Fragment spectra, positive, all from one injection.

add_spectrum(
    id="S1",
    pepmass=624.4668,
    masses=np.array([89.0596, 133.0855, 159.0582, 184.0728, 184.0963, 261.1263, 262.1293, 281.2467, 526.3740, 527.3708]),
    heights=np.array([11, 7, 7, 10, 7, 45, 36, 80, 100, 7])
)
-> By mass alone: 133.0855 C6H13O3+, 89.0596 C4H9O2+. No confident formula. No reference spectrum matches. The spectrum may be mixed. RT 6.8 min. Energy setting: 27.5.

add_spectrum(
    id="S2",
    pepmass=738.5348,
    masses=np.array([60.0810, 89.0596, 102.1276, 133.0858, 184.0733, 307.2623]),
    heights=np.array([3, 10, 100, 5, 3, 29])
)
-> Ranked ion formulas (unconfirmed): C38H76NO12+ (score 0.90, explains 100%). Under C38H76NO12+: fragment formulas: 307.2623 C20H35O2+, 133.0858 C6H13O3+, 89.0596 C4H9O2+. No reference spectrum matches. The spectrum may be mixed. RT 6.9 min. Energy setting: 27.5.

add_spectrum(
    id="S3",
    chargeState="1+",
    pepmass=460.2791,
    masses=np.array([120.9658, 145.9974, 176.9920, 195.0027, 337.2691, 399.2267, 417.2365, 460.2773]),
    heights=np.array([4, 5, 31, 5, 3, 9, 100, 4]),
    label=["", "C2H6NNaO3P+", "C3H7NaO5P+", "C3H9NaO6P+", "", "C19H37NaO5P+", "C19H39NaO6P+", "C21H44NNaO6P+ (precursor)"]
)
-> Tentatively the lipid LPE O-16:1 (C21H44NO6P, [M+Na]+). Estimated probability 0.54. RT 6.9 min. Energy setting: 27.5.

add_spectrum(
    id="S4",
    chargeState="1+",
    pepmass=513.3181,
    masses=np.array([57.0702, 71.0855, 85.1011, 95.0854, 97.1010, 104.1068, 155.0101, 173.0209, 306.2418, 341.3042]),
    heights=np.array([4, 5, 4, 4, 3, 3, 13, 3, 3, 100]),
    label=["C4H9+", "C5H11+", "", "C7H11+", "", "", "C3H8O5P+", "", "", "C21H41O3+"]
)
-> Tentatively the lipid LPG 18:0 (C24H49O9P, [M+H]+). Estimated probability 0.70. RT 6.9 min. Energy setting: 27.5.

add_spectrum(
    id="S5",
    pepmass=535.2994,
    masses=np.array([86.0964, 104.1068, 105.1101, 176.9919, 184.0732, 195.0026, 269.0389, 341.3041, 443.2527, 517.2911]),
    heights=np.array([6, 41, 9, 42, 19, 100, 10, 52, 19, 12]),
    label=["", "", "", "C3H7NaO5P+", "", "C3H9NaO6P+", "", "C21H41O3+", "C21H41NaO6P+", "C24H47NaO8P+"]
)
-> Probably LPG 18:0, C24H49O9P, as [M+Na]+. Estimated probability 0.74. RT 6.9 min. Energy setting: 27.5.

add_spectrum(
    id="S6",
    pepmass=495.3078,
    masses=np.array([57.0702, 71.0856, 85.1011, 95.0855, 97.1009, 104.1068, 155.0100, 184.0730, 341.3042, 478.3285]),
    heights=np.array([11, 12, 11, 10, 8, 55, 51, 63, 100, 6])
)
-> By mass alone: 104.1068 C5H14NO+, 97.1009 C7H13+, 95.0855 C7H11+, 85.1011 C6H13+, 71.0856 C5H11+, 57.0702 C4H9+. Often a marker: 104.1068 (choline); isomers are possible. No confident formula. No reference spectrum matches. RT 6.9 min. Energy setting: 27.5.

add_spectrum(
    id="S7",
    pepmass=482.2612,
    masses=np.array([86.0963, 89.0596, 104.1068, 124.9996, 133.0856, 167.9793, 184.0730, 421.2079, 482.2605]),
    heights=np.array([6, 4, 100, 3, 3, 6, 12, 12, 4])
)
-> Ranked ion formulas (unconfirmed): C25H37N3NaO5+ (score 0.55, explains 100%). If right, neutral C25H37N3O5, [M+Na]+. Under C25H37N3NaO5+: assigned ions: 421.2079 C23H30N2NaO4+, 104.1068 C5H14NO+, 86.0963 C5H12N+. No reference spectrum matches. The spectrum may be mixed. RT 6.9 min. Energy setting: 27.5.

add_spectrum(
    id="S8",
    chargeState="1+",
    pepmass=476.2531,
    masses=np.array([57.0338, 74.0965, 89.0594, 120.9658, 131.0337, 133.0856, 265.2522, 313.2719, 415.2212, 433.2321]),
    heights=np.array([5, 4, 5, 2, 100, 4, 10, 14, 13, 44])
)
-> Tentative composition C21H44KNO6P+. Another ion of the same compound would help confirm this. RT 6.9 min. Energy setting: 27.5.

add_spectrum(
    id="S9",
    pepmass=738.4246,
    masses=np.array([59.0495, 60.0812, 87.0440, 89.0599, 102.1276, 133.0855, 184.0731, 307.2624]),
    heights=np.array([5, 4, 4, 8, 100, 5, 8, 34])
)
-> Ranked ion formulas (unconfirmed): C35H64NO15+ (score 0.79, explains 86%). Under C35H64NO15+: assigned ions: 307.2624 C20H35O2+, 133.0855 C6H13O3+, 89.0599 C4H9O2+, 87.0440 C4H7O2+, 59.0495 C3H7O+. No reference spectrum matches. The spectrum may be mixed. RT 6.9 min. Energy setting: 27.5.

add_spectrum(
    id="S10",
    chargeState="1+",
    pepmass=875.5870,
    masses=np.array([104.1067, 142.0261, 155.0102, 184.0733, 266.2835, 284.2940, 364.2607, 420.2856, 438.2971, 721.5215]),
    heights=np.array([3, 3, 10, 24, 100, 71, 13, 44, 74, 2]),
    label=["", "", "C3H8O5P+", "", "C18H36N+", "C18H38NO+", "C18H39NO4P+", "C21H43NO5P+", "C21H45NO6P+", ""]
)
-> Tentative composition C42H89N2O12P2+. Estimated probability 0.58. RT 6.9 min. Energy setting: 27.5.

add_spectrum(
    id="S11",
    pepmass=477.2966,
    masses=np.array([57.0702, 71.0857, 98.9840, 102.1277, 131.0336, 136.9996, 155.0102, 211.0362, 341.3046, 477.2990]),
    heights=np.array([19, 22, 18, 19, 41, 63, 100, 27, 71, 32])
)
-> By mass alone: 131.0336 C5H7O4+, 102.1277 C6H16N+, 71.0857 C5H11+, 57.0702 C4H9+. No confident formula. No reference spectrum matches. RT 6.9 min. Energy setting: 27.5.

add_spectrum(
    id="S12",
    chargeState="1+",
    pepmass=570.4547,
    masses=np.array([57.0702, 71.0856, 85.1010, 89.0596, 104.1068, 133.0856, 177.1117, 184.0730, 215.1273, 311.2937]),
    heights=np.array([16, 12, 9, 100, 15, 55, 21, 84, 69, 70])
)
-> By mass alone: 133.0856 C6H13O3+, 104.1068 C5H14NO+, 89.0596 C4H9O2+, 85.1010 C6H13+, 71.0856 C5H11+, 57.0702 C4H9+. Often a marker: 133.0856 (polyethylene glycol unit), 89.0596 (polyethylene glycol unit); isomers are possible. No confident formula. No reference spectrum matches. RT 6.9 min. Energy setting: 27.5.

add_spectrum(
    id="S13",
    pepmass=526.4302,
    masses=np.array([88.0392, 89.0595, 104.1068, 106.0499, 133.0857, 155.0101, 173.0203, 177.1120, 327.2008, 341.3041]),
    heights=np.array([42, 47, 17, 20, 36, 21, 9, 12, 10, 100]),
    label=["", "", "", "", "", "", "", "", "C14H31O8+", ""]
)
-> Tentative composition C27H60NO8+. Estimated probability 0.80. The spectrum may be mixed. RT 6.9 min. Energy setting: 27.5.

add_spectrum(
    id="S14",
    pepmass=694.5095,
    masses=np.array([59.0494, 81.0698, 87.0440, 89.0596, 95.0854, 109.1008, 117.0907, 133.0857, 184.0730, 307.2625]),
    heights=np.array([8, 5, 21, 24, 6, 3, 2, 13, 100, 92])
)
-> By mass alone: 133.0857 C6H13O3+, 95.0854 C7H11+, 89.0596 C4H9O2+, 87.0440 C4H7O2+, 59.0494 C3H7O+. Often a marker: 89.0596 (polyethylene glycol unit); isomers are possible. No confident formula. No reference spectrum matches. RT 6.9 min. Energy setting: 27.5.

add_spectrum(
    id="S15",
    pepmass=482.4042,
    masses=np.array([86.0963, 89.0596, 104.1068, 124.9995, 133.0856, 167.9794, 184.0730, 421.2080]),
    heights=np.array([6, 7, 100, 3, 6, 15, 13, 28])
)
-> Tentative composition C25H56NO7+. Estimated probability 0.75. The spectrum may be mixed. RT 6.9 min. Energy setting: 27.5.

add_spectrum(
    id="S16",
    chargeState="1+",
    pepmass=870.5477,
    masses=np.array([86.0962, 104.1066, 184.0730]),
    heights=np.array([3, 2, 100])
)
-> Tentative composition C46H81NO12P+. Estimated probability 0.76. RT 6.9 min. Energy setting: 27.5.
Possible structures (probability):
- CCCCCC(O)C=CC1C(=O)CC(O)C1CCCCCCC(=O)OC(COC(=O)CCCCCCCCc1oc(CCC)c(C)c1C)COP(=O)(O)OCC[N+](C)(C)C as [M+H]+: 15%
- CCCCCC(O)C=CC1C(=O)CC(O)C1CCCCCCC(=O)OCC(COP(=O)(O)OCC[N+](C)(C)C)OC(=O)CCCCCCCCc1oc(CCC)c(C)c1C as [M+H]+: 8%
- CCC=CCC(C=CC1C2CC(OO2)C1CC=CCCCC(=O)OC(COC(=O)CCCCCCCC=CCCCCCCCC)COP(=O)([O-])OCC[N+](C)(C)C)OO as [M+H]+: 3%
- something else: 74%

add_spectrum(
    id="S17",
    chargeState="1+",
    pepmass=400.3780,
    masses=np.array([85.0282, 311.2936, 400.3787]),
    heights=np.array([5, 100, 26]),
    label=["C4H5O2+", "C20H39O2+", "C24H50NO3+ (precursor)"]
)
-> Likely formula C24H50NO3 ([M]+, ion C24H50NO3+). Estimated probability 0.78. RT 6.9 min. Energy setting: 27.5.
Possible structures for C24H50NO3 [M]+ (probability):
- 2-hydroxyethyl-dimethyl-(2-octadecanoyloxyethyl)azanium, CCCCCCCCCCCCCCCCCC(=O)OCC[N+](C)(C)CCO: 43%
- something else: 57%

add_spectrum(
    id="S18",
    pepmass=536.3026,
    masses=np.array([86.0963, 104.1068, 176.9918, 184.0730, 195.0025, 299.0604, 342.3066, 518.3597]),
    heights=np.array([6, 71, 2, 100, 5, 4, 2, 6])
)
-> By mass alone: 104.1068 C5H14NO+, 86.0963 C5H12N+. Often a marker: 104.1068 (choline); isomers are possible. No confident formula. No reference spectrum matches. The spectrum may be mixed. RT 6.9 min. Energy setting: 27.5.

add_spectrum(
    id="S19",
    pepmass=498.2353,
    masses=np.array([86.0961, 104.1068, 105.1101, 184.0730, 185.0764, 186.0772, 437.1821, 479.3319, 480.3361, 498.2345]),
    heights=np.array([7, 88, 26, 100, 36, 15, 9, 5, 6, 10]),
    label=["C5H12N+", "C5H14NO+", "", "", "", "", "C19H36KNaO5P+", "", "", "C21H43KNNaO6P+ (precursor)"]
)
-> Tentative composition C21H43KNNaO6P+. Another ion of the same compound would help confirm this. Estimated probability 0.85. The spectrum may be mixed. RT 6.9 min. Energy setting: 27.5.

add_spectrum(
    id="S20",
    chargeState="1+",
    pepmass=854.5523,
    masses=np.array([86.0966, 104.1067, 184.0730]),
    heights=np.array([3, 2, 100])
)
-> Tentative composition C46H81NO11P+. Estimated probability 0.72. RT 7.0 min. Energy setting: 27.5.

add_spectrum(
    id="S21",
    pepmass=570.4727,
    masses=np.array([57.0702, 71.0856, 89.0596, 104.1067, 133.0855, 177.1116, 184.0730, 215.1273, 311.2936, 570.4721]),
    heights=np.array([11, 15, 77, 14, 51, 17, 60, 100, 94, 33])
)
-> By mass alone: 133.0855 C6H13O3+, 104.1067 C5H14NO+, 89.0596 C4H9O2+, 71.0856 C5H11+, 57.0702 C4H9+. Often a marker: 133.0855 (polyethylene glycol unit), 89.0596 (polyethylene glycol unit); isomers are possible. No confident formula. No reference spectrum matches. The spectrum may be mixed. RT 7.0 min. Energy setting: 27.5.

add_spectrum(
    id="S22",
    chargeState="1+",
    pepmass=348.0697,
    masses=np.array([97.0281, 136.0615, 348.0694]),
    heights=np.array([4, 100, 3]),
    label=["C5H5O2+", "C5H6N5+", "C10H15N5O7P+ (precursor)"]
)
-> Tentatively adenosine 5'-monophosphate, Nc1ncnc2c1ncn2C1OC(COP(=O)(O)O)C(O)C1O or a related isomer (C10H14N5O7P, [M+H]+). Estimated probability 0.56. RT 7.0 min. Energy setting: 27.5.
Possible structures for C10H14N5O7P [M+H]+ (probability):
- adenosine 5'-monophosphate, Nc1ncnc2c1ncn2C1OC(COP(=O)(O)O)C(O)C1O: 48%
- 2'-Adenylic acid, Nc1ncnc2c1ncn2C1OC(CO)C(O)C1OP(=O)(O)O: 6%
- 3'-AMP, Nc1ncnc2c1ncn2C1OC(CO)C(OP(=O)(O)O)C1O: 4%
- something else: 42%

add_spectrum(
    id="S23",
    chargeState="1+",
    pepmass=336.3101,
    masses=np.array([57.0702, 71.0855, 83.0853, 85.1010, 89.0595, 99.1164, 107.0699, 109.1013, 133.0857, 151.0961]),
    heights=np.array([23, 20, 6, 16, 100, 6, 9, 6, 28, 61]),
    label=["C4H9+", "C5H11+", "C6H11+", "C6H13+", "", "C7H15+", "C4H11O3+", "C8H13+", "", "C6H15O4+"]
)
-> [M+NH4]+ of C18H38O4; probably Triethylene Glycol Monododecyl Ether, CCCCCCCCCCCCOCCOCCOCCO or a near isomer. Likely class: Organooxygen compounds. Estimated probability 0.78. RT 7.0 min. Energy setting: 27.5.
Possible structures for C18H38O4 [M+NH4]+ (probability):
- Triethylene Glycol Monododecyl Ether, CCCCCCCCCCCCOCCOCCOCCO: 78%
- 2-[2-[2-(10-methylundecoxy)ethoxy]ethoxy]ethanol, CC(C)CCCCCCCCCOCCOCCOCCO: 3%
- something else: 19%

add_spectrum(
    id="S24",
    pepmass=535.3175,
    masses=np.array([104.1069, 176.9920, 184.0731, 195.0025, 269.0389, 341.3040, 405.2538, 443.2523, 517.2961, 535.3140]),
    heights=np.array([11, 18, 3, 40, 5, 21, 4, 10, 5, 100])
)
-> By mass alone: 104.1069 C5H14NO+. Often a marker: 104.1069 (choline); isomers are possible. No confident formula. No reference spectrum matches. The spectrum may be mixed. RT 7.0 min. Energy setting: 27.5.

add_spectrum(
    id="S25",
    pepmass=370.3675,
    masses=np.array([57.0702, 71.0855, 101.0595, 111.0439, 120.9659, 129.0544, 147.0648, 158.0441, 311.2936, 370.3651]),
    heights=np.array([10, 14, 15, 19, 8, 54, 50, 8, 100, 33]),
    label=["C4H9+", "C5H11+", "C5H9O2+", "", "", "", "", "", "C20H39O2+", "C23H48NO2+ (precursor)"]
)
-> [M]+ of C23H48NO2; probably Choline stearate, CCCCCCCCCCCCCCCCCC(=O)OCC[N+](C)(C)C or a near isomer. Estimated probability 0.78. RT 7.0 min. Energy setting: 27.5.
Possible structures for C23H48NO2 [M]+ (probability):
- Choline stearate, CCCCCCCCCCCCCCCCCC(=O)OCC[N+](C)(C)C: 78%
- something else: 22%

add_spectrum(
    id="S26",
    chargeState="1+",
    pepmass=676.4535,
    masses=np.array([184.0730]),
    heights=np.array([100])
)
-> Tentative composition C35H67NO9P+. RT 7.0 min. Energy setting: 27.5.

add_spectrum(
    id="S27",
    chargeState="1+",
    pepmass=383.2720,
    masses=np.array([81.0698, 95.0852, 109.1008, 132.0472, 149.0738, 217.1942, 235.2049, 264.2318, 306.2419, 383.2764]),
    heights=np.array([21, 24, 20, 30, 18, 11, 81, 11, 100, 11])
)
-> By mass alone: 109.1008 C8H13+, 95.0852 C7H11+, 81.0698 C6H9+. Ranked ion formulas (unconfirmed): C21H39N2O2S+ (score 0.22, explains 88%). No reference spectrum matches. RT 7.0 min. Energy setting: 27.5.

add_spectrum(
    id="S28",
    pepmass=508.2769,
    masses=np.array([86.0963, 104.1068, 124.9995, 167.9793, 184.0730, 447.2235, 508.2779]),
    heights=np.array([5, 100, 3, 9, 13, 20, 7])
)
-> Ranked ion formulas (unconfirmed): C27H39N3NaO5+ (score 0.53, explains 100%). If right, neutral C27H39N3O5, [M+Na]+. Under C27H39N3NaO5+: assigned ions: 447.2235 C25H32N2NaO4+, 104.1068 C5H14NO+, 86.0963 C5H12N+. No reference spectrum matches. The spectrum may be mixed. RT 7.0 min. Energy setting: 27.5.

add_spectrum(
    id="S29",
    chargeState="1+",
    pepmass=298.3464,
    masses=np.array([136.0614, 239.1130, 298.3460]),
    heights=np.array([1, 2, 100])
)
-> Tentative composition C20H44N+. RT 7.1 min. Energy setting: 27.5.

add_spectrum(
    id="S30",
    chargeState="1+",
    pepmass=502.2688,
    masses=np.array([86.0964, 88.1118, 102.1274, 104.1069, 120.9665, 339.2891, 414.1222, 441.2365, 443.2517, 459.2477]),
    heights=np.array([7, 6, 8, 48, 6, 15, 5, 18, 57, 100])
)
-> Tentative composition C23H46KNO6P+. Another ion of the same compound would help confirm this. RT 7.1 min. Energy setting: 27.5.

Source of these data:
Acquired on: Thermo Q Exactive Orbitrap
Sample metadata: run type: pooled QC; method: positive mode; genotype: WT; treatment: Control Diet; chromatography: Reversed phase; Imtakt Cadenza CD-C18 (150 x 2.1mm, 3um)
Data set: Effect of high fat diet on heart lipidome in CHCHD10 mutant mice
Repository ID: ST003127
